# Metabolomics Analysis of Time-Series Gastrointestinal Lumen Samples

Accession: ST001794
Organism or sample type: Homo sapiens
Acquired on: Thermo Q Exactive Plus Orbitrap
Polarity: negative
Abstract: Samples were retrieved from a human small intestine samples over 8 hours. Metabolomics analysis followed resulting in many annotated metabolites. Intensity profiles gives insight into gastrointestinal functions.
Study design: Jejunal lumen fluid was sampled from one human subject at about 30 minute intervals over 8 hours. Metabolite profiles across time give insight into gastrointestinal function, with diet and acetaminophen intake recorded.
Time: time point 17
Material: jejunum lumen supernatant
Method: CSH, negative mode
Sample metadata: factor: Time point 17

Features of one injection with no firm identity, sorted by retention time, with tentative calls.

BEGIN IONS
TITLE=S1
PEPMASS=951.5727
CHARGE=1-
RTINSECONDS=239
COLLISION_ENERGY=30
126.979 6
277.179 47 C17H25O3-
304.193 12
304.229 10
389.234 27
539.185 6
577.969 7
607.400 33
697.436 12 C46H62ClO3-
915.593 100 C56H83O10- (HCl lost)
END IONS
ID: C56H84ClO10-; most likely C56H84O10 as [M+Cl]-. No structure assigned. (p = 0.80).
Possible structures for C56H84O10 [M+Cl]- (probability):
  CC(C)(C)c1cc(CCC(=O)OCC(CO)(COC(=O)CCc2cc(C(C)(C)C)c(O)c(C(C)(C)C)c2)COC(=O)CCc2cc(C(C)(C)C)c(O)c(C(C)(C)C)c2)cc(C(C)(C)C)c1O 0.50
  not listed 0.50

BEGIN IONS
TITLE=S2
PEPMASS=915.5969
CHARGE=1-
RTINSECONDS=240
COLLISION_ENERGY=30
83.012 5
205.158 20 C14H21O-
257.152 3
259.169 5 C17H23O2-
277.180 100 C17H25O3-
304.205 13
347.221 4
389.232 54 C23H33O5-
437.254 6 C24H37O7-
479.264 16 C26H39O8-
607.399 49 C38H55O6-
655.427 4
697.428 27 C41H61O9-
915.595 94 C56H83O10- (precursor)
END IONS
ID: [M-H]- of C56H84O10; best candidate, uncertain: CC(C)(C)c1cc(CCC(=O)OCC(CO)(COC(=O)CCc2cc(C(C)(C)C)c(O)c(C(C)(C)C)c2)COC(=O)CCc2cc(C(C)(C)C)c(O)c(C(C)(C)C)c2)cc(C(C)(C)C)c1O. Likely class: Benzene and substituted derivatives. (p = 0.62).
Possible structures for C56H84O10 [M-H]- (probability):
  CC(C)(C)c1cc(CCC(=O)OCC(CO)(COC(=O)CCc2cc(C(C)(C)C)c(O)c(C(C)(C)C)c2)COC(=O)CCc2cc(C(C)(C)C)c(O)c(C(C)(C)C)c2)cc(C(C)(C)C)c1O 0.62
  not listed 0.38

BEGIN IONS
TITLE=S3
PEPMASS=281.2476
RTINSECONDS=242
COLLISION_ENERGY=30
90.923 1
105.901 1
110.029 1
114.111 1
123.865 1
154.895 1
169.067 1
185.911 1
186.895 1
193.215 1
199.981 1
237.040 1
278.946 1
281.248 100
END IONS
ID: Best ion formula, uncertain: C18H33O2-.

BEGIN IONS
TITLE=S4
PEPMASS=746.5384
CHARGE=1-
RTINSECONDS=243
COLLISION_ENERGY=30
82.947 4
82.953 1
464.282 15 C26H42NO4S-
746.539 100 C44H76NO6S- (precursor)
END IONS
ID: [M-H]- of C44H77NO6S; a weak lead is CCCCCCCCC=CCCCCCCCC(=O)OC1CCC2(C)C(CCC3C2CCC2(C)C(C(C)CCC(=O)NCCS(=O)(=O)O)CCC32)C1 or something close to it. Likely class: Steroids and steroid derivatives. A better scan would help confirm this. (p = 0.67).
Possible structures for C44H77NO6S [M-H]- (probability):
  CCCCCCCCC=CCCCCCCCC(=O)OC1CCC2(C)C(CCC3C2CCC2(C)C(C(C)CCC(=O)NCCS(=O)(=O)O)CCC32)C1 0.67
  not listed 0.33

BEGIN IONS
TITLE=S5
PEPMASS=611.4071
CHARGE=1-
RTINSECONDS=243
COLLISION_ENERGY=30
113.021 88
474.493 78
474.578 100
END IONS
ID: Best ion formula, uncertain: C35H60ClO6-. Another ion of the same compound would help confirm this. Much of the strong signal is not assigned to this ion.

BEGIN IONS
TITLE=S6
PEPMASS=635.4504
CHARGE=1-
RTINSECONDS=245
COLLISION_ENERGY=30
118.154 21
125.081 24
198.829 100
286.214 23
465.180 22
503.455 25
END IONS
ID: Best ion formula, uncertain: C37H63O8-. Much of the strong signal is not assigned to this ion.

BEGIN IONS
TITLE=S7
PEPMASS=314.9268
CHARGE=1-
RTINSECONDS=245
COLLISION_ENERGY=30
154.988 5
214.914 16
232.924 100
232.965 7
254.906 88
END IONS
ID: Likely inorganic or metal-containing ion. (p = 0.80)

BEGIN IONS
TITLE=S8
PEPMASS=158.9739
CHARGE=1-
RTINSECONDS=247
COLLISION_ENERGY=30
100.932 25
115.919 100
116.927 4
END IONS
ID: Likely inorganic or metal-containing ion. (p = 0.80)
